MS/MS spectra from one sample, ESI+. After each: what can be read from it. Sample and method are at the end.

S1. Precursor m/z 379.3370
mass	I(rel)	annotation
41.0383	53	C3H5+
43.0538	14	C3H7+
55.0532	35	C4H7+
57.0693	91	C4H9+
67.0534	48	C5H7+
69.0693	100	C5H9+
81.0722	18
83.0859	43	C6H11+
88.9511	28
95.0843	47	C7H11+
99.9704	21
103.0527	35	C8H7+
105.0690	32	C8H9+
119.0862	21	C9H11+
126.0413	24
130.9659	15
131.0854	30	C10H11+
143.0839	29	C11H11+
147.1135	15
148.9731	37
207.0671	12
311.1606	13
Call: Tentative composition C28H43+. This scan alone may not settle the call. (p = 0.83). RT = 8.8 min.
Candidates, with the chance of each: Ergosterol, CC(C)C(C)C=CC(C)C1CCC2C3=CC=C4CC(O)CCC4(C)C3CCC21C as [M+H-H2O]+ 0.19; Vitamin D2, C=C1CCC(O)CC1=CC=C1CCCC2(C)C1CCC2C(C)C=CC(C)C(C)C as [M+H-H2O]+ 0.05; CC(C)C(C)C=CC(C)C1CCC2C3CC=C4CC(O)CCC4(CO)C3CCC12C as [M+H-2H2O]+ 0.03; other 0.73

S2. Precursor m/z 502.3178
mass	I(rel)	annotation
45.0332	3
71.0498	3
81.0326	2
85.0268	4
103.0733	2
111.0802	2
133.1008	96	C10H13+
134.1035	2
147.0804	4	C10H11O+
149.0961	13	C10H13O+
153.0912	4	C9H13O2+
169.0856	3
171.1005	20	C9H15O3+
189.1121	40	C9H17O4+
205.1570	2
261.1129	2
285.1829	1
319.1905	3
337.2008	29	C19H29O5+
351.1802	9	C19H27O6+
467.2778	7	C29H39O5+ (loss of H2O + NH3)
485.2896	100	C29H41O6+ (loss of NH3)
Call: Tentatively CCCc1ccc(C2OC(C(O)CO)C3OC(c4ccc(CCC)cc4)OC(CCC)C3O2)cc1 (C29H40O6, [M+NH4]+). (p = 0.61). RT = 8.8 min.
Candidates for C29H40O6 [M+NH4]+, with the chance of each: CCCc1ccc(C2OC(C(O)CO)C3OC(c4ccc(CCC)cc4)OC(CCC)C3O2)cc1 0.61; other 0.39

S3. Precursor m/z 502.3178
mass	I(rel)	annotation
57.0327	4	C3H5O+
57.0692	5	C4H9+
85.0287	3
85.0641	6	C5H9O+
87.0804	3
91.0538	7	C7H7+ benzyl/tropylium
97.0272	3
99.0439	3
103.0391	3
109.0638	6	C7H9O+
111.0795	18	C7H11O+
123.0797	3
125.0967	5	C8H13O+
127.0754	6	C7H11O2+
133.1013	100	C10H13+
147.0801	3
149.0954	37	C10H13O+
153.0907	6	C9H13O2+
171.1019	31	C9H15O3+
189.1125	26	C9H17O4+
337.2023	6
485.2871	3
Call: Likely CCCc1ccc(C2OC(C(O)CO)C3OC(c4ccc(CCC)cc4)OC(CCC)C3O2)cc1 (C29H40O6, [M+NH4]+). Likely class: Benzene and substituted derivatives. (p = 0.80). RT = 8.8 min.
Candidates for C29H40O6 [M+NH4]+, with the chance of each: CCCc1ccc(C2OC(C(O)CO)C3OC(c4ccc(CCC)cc4)OC(CCC)C3O2)cc1 0.80; other 0.20

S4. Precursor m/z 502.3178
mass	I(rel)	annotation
43.0181	11	C2H3O+
43.0534	44	C3H7+
55.0539	16	C4H7+
57.0329	25	C3H5O+
57.0693	45	C4H9+
61.0283	11	C2H5O2+
67.0537	13	C5H7+
69.0693	10	C5H9+
73.0278	12	C3H5O2+
79.0539	19	C6H7+
81.0693	23	C6H9+
83.0845	9	C6H11+
85.0282	15	C4H5O2+
85.0639	10	C5H9O+
91.0537	53	C7H7+
93.0698	14	C7H9+
105.0693	12	C8H9+
111.0799	32	C7H11O+
127.0758	31	C7H11O2+
133.1011	100	C10H13+
149.0957	37	C10H13O+
153.0913	15	C9H13O2+
Call: Tentatively CCCc1ccc(C2OC(C(O)CO)C3OC(c4ccc(CCC)cc4)OC(CCC)C3O2)cc1 (C29H40O6, [M+NH4]+). (p = 0.68). RT = 8.8 min.
Candidates for C29H40O6 [M+NH4]+, with the chance of each: CCCc1ccc(C2OC(C(O)CO)C3OC(c4ccc(CCC)cc4)OC(CCC)C3O2)cc1 0.68; other 0.32

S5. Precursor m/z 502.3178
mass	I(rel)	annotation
95.0841	1
111.0801	2
127.0747	1
129.0904	1
133.1008	77	C10H13+
147.0797	2
149.0954	11	C10H13O+
153.0899	2
169.0856	2
171.1015	13	C9H15O3+
187.0957	3
189.1127	33	C9H17O4+
333.1701	2
337.2005	28	C19H29O5+
351.1809	5	C19H27O6+
467.2794	3
485.2899	100	C29H41O6+ (loss of NH3)
486.2944	2
Call: Tentatively CCCc1ccc(C2OC(C(O)CO)C3OC(c4ccc(CCC)cc4)OC(CCC)C3O2)cc1 (C29H40O6, [M+NH4]+). (p = 0.61). RT = 8.8 min.
Candidates for C29H40O6 [M+NH4]+, with the chance of each: CCCc1ccc(C2OC(C(O)CO)C3OC(c4ccc(CCC)cc4)OC(CCC)C3O2)cc1 0.61; other 0.39

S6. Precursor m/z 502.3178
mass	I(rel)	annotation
41.0382	9	C3H5+
43.0532	15	C3H7+
45.0325	8	C2H5O+
55.0536	10	C4H7+
57.0326	8	C3H5O+
57.0693	44	C4H9+
69.0331	13	C4H5O+
69.0691	17	C5H9+
79.0539	14	C6H7+
81.0698	15	C6H9+
83.0484	9	C5H7O+
85.0284	15	C4H5O2+
85.0640	26	C5H9O+
91.0536	30	C7H7+
105.0692	10	C8H9+
111.0800	27	C7H11O+
127.0753	14	C7H11O2+
133.1011	100	C10H13+
147.0805	10	C10H11O+
149.0955	54	C10H13O+
153.0903	14	C9H13O2+
171.1010	8	C9H15O3+
Call: Tentatively CCCc1ccc(C2OC(C(O)CO)C3OC(c4ccc(CCC)cc4)OC(CCC)C3O2)cc1 (C29H40O6, [M+NH4]+). (p = 0.69). RT = 8.8 min.
Candidates for C29H40O6 [M+NH4]+, with the chance of each: CCCc1ccc(C2OC(C(O)CO)C3OC(c4ccc(CCC)cc4)OC(CCC)C3O2)cc1 0.69; other 0.31

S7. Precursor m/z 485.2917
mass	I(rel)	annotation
41.0369	3
43.0536	12	C3H7+
55.0534	7	C4H7+
57.0328	9	C3H5O+
57.0693	15	C4H9+
65.0384	3
69.0328	4	C4H5O+
69.0691	8	C5H9+
79.0542	8	C6H7+
81.0696	8	C6H9+
85.0281	4
85.0641	10	C5H9O+
91.0536	63	C7H7+
93.0696	8	C7H9+
105.0695	13	C8H9+
111.0798	8	C7H11O+
125.0966	4
127.0753	9	C7H11O2+
133.1007	100	C10H13+
147.0802	8	C10H11O+
149.0954	19	C10H13O+
186.2210	10
Call: Likely CCCc1ccc(C2OC(C(O)CO)C3OC(c4ccc(CCC)cc4)OC(CCC)C3O2)cc1 or a close isomer (C29H40O6, [M+H]+). (p = 0.86). RT = 8.8 min.
Candidates for C29H40O6 [M+H]+, with the chance of each: CCCc1ccc(C2OC(C(O)CO)C3OC(c4ccc(CCC)cc4)OC(CCC)C3O2)cc1 0.48; CCCCC1OC(c2ccc(CCC)cc2)OC2C(C(O)CO)OC(c3ccc(CC)cc3)OC12 (in silico) 0.03; other 0.49

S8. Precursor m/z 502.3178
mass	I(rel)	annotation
55.0546	2
65.0367	2
97.0279	1
111.0801	2
117.0664	1
133.1012	73	C10H13+
134.1037	1
147.0810	3
149.0958	13	C10H13O+
153.0915	4
169.0851	2
171.1008	12	C9H15O3+
187.0954	2
189.1126	41	C9H17O4+
319.1917	2
333.1711	1
337.2011	29	C19H29O5+
351.1794	3
427.3237	2
467.2815	2
485.2898	100	C29H41O6+ (loss of NH3)
486.2946	3
Call: Tentatively CCCc1ccc(C2OC(C(O)CO)C3OC(c4ccc(CCC)cc4)OC(CCC)C3O2)cc1 (C29H40O6, [M+NH4]+). (p = 0.61). RT = 8.9 min.
Candidates for C29H40O6 [M+NH4]+, with the chance of each: CCCc1ccc(C2OC(C(O)CO)C3OC(c4ccc(CCC)cc4)OC(CCC)C3O2)cc1 0.61; other 0.39

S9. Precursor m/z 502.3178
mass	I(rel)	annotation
69.0323	3
69.0702	5	C5H9+
85.0289	3
85.0640	7	C5H9O+
93.0691	4	C7H9+
99.0813	3
109.0657	3
111.0797	10	C7H11O+
123.0805	3
125.0954	3
127.0755	7	C7H11O2+
129.0902	3
133.1010	100	C10H13+
135.0801	3
147.0806	8	C10H11O+
149.0957	42	C10H13O+
153.0914	8	C9H13O2+
169.0857	6	C9H13O3+
171.1015	30	C9H15O3+
189.1125	26	C9H17O4+
337.1993	6	C19H29O5+
485.2891	3
Call: Likely CCCc1ccc(C2OC(C(O)CO)C3OC(c4ccc(CCC)cc4)OC(CCC)C3O2)cc1 (C29H40O6, [M+NH4]+). Likely class: Benzene and substituted derivatives. (p = 0.79). RT = 8.9 min.
Candidates for C29H40O6 [M+NH4]+, with the chance of each: CCCc1ccc(C2OC(C(O)CO)C3OC(c4ccc(CCC)cc4)OC(CCC)C3O2)cc1 0.79; other 0.21

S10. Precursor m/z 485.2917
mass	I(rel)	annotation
57.0326	1
71.0476	1
85.0289	1
85.0639	4	C5H9O+
91.0533	4
111.0799	4
123.0795	2
127.0745	1
129.0905	2
133.1008	100	C10H13+
135.0796	1
141.0907	2
147.0802	1
149.0953	16	C10H13O+
165.0910	2
171.1012	15	C9H15O3+
186.2208	5
189.1127	19	C9H17O4+
303.1956	1
337.2020	5	C19H29O5+
351.1809	2
485.2889	24	C29H41O6+ (precursor)
Call: Likely CCCc1ccc(C2OC(C(O)CO)C3OC(c4ccc(CCC)cc4)OC(CCC)C3O2)cc1 (C29H40O6, [M+H]+). Likely class: Benzene and substituted derivatives. (p = 0.71). RT = 8.9 min.
Candidates for C29H40O6 [M+H]+, with the chance of each: CCCc1ccc(C2OC(C(O)CO)C3OC(c4ccc(CCC)cc4)OC(CCC)C3O2)cc1 0.71; other 0.29

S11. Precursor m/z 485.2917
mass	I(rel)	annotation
43.0536	8	C3H7+
55.0536	10	C4H7+
57.0693	6	C4H9+
69.0318	5
69.0688	6	C5H9+
79.0538	9	C6H7+
81.0694	10	C6H9+
85.0282	8	C4H5O2+
85.0641	11	C5H9O+
91.0535	62	C7H7+ benzyl/tropylium
95.0843	6	C7H11+
104.0616	7
105.0695	13	C8H9+
109.0640	8	C7H9O+
111.0799	11	C7H11O+
123.0803	4
125.0962	5	C8H13O+
127.0746	6	C7H11O2+
133.1008	100	C10H13+
147.0804	6	C10H11O+
149.0957	15	C10H13O+
186.2208	12
Call: Likely CCCc1ccc(C2OC(C(O)CO)C3OC(c4ccc(CCC)cc4)OC(CCC)C3O2)cc1 (C29H40O6, [M+H]+). Likely class: Benzene and substituted derivatives. (p = 0.81). RT = 8.9 min.
Candidates for C29H40O6 [M+H]+, with the chance of each: CCCc1ccc(C2OC(C(O)CO)C3OC(c4ccc(CCC)cc4)OC(CCC)C3O2)cc1 0.81; other 0.19

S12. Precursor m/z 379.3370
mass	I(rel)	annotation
57.0693	31	C4H9+
67.0535	7	C5H7+
69.0690	47	C5H9+
83.0858	30	C6H11+
109.1003	10	C8H13+
123.1171	9	C9H15+
125.1318	36	C9H17+
143.0848	9	C11H11+
145.1003	25	C11H13+
159.1177	6
161.1336	10
173.1305	6
175.1504	8
201.1629	10	C15H21+
213.1630	10	C16H21+
229.1931	8	C17H25+
253.1951	41	C19H25+
255.2105	9	C19H27+
295.2423	14	C22H31+ (loss of C6H12)
309.2569	17	C23H33+ (loss of C5H10)
338.1695	11
379.3365	100	C28H43+ (precursor)
Call: Tentatively Ergosterol, CC(C)C(C)C=CC(C)C1CCC2C3=CC=C4CC(O)CCC4(C)C3CCC21C (C28H44O, [M+H-H2O]+). Likely class: Steroids and steroid derivatives. (p = 0.68). RT = 8.9 min.
Candidates for C28H44O [M+H-H2O]+, with the chance of each: Ergosterol, CC(C)C(C)C=CC(C)C1CCC2C3=CC=C4CC(O)CCC4(C)C3CCC21C 0.68; other 0.32

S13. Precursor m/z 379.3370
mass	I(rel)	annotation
41.0381	13	C3H5+
43.0531	5	C3H7+
55.0535	40	C4H7+
57.0694	39	C4H9+
67.0534	16	C5H7+
69.0692	100	C5H9+
79.0536	7	C6H7+
81.0696	12	C6H9+
83.0850	20	C6H11+
91.0537	13	C7H7+
93.0689	5	C7H9+
105.0691	11	C8H9+
107.0842	8	C8H11+
109.1002	10	C8H13+
119.0855	13	C9H11+
121.1011	7	C9H13+
131.0858	7	C10H11+
133.1010	4	C10H13+
143.0840	6	C11H11+
145.1012	9	C11H13+
157.0991	6
159.1162	13	C12H15+
Call: Ion formula C28H43+; adduct and structure open. Likely class: Steroids and steroid derivatives. This scan alone may not settle the call. (p = 0.98). RT = 8.9 min.
Candidates, with the chance of each: Ergosterol, CC(C)C(C)C=CC(C)C1CCC2C3=CC=C4CC(O)CCC4(C)C3CCC21C as [M+H-H2O]+ 0.23; CC(C)C(C)C=CC(C)C1CCC2C3C(O)C=C4CC(O)CCC4(C)C3CCC12C as [M+H-2H2O]+ 0.07; CC1=C(C=CC2=CCCC3(C)C2CCC3C(C)C=CC(C)C(C)C)CC(O)CC1 as [M+H-H2O]+ 0.04; ergosta-7,22-diene-3beta,6beta-diol, CC(C)C(C)C=CC(C)C1CCC2C3=CC(O)C4CC(O)CCC4(C)C3CCC21C as [M+H-2H2O]+ 0.03; other 0.63

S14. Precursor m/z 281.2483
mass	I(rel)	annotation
41.0380	26	C3H5+
43.0165	4
43.0543	6	C3H7+
55.0533	100	C4H7+
57.0703	4
67.0530	33	C5H7+
69.0693	58	C5H9+
71.0851	10	C5H11+
79.0536	18	C6H7+
81.0696	30	C6H9+
83.0845	11	C6H11+
85.0635	5	C5H9O+
91.0534	11	C7H7+
93.0688	8	C7H9+
95.0843	13	C7H11+
105.0707	7	C8H9+
109.1010	8	C8H13+
115.0516	5
116.0550	4
119.0847	15	C9H11+
131.0846	4	C10H11+
169.0746	9
Call: A weak lead: FA 18:2, C18H32O2, [M+H]+. (p = 0.53). RT = 8.9 min

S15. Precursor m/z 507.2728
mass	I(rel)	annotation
57.0703	5	C4H9+
60.0465	1
95.0093	3	C3H4NaO2+
123.0063	5
133.0993	16
143.0329	1	C6H7O4+
149.0977	3
171.0766	3	C10H12NaO+
186.2209	4
222.0952	1
225.9807	2
273.1094	3
289.1366	4
359.1806	18	C19H28NaO5+
477.2613	3	C28H38NaO5+ (loss of CH2O)
505.3016	2
507.2724	100	C29H40NaO6+ (precursor)
Call: Likely CCCc1ccc(C2OC(C(O)CO)C3OC(c4ccc(CCC)cc4)OC(CCC)C3O2)cc1 (C29H40O6, [M+Na]+). (p = 0.71). RT = 8.9 min.
Candidates for C29H40O6 [M+Na]+, with the chance of each: CCCc1ccc(C2OC(C(O)CO)C3OC(c4ccc(CCC)cc4)OC(CCC)C3O2)cc1 0.71; other 0.29

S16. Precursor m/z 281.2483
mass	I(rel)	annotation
41.0384	6	C3H5+
53.0382	10	C4H5+
55.0533	100	C4H7+
55.0781	2
57.0690	19	C4H9+
67.0538	33	C5H7+
68.0756	6
69.0688	20	C5H9+
79.0535	11	C6H7+
81.0697	24	C6H9+
83.0850	7	C6H11+
91.0530	38	C7H7+
91.1120	2
93.0688	9	C7H9+
95.0836	16
97.1023	2
105.0692	10	C8H9+
109.0995	5
119.0710	3
128.0478	7
169.0761	17
179.0714	12
Call: A weak lead: FA 18:2, C18H32O2, [M+H]+. (p = 0.53). RT = 8.9 min

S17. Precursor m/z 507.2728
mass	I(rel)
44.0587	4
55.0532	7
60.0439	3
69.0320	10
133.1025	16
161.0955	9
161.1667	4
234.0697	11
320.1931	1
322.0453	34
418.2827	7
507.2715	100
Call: Tentative composition C29H40NaO6+. This scan alone may not settle the call. RT = 9.0 min

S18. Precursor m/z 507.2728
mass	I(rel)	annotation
41.0383	16	C3H5+
88.0749	29
109.0993	26
186.2249	6
217.9384	3
237.1615	19
266.1520	3	C15H22O4+•
507.2709	100	C29H40NaO6+ (precursor)
Call: Tentative composition C29H40NaO6+. This scan alone may not settle the call. (p = 0.69). RT = 9.0 min

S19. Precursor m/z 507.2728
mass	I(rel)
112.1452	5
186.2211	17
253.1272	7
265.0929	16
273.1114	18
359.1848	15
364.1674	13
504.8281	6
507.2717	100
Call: Tentative composition C29H40NaO6+. This scan alone may not settle the call. RT = 9.0 min

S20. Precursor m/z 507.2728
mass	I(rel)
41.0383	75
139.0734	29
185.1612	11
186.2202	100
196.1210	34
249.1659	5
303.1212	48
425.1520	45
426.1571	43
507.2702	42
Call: Ion formula C29H40NaO6+; adduct and structure open. This ion alone may not settle the call. RT = 9.1 min

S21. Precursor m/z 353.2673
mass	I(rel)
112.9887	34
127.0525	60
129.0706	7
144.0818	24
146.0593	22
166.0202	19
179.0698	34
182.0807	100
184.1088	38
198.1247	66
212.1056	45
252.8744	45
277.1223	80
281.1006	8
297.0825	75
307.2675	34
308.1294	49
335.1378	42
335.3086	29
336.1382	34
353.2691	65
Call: Tentative composition C19H38NaO4+. This ion alone may not settle the call. RT = 9.1 min

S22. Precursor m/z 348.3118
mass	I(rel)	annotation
43.0533	23	C3H7+
57.0694	37	C4H9+
71.0853	6	C5H11+
81.0676	22
83.0855	42	C6H11+
109.1019	5	C8H13+
221.2266	71	C16H29+
239.2375	100	C16H31O+
257.2476	33	C16H33O2+ (loss of C3H9NO2)
313.2746	39	C19H37O3+ (loss of H2O + NH3)
313.3225	5
Call: Likely the lipid MG 16:0 (C19H38O4, [M+NH4]+). (p = 0.72). RT = 9.1 min

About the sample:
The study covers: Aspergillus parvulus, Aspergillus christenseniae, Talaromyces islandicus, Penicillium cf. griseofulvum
MS platform: 6545 Q-TOF LC/MS
Title: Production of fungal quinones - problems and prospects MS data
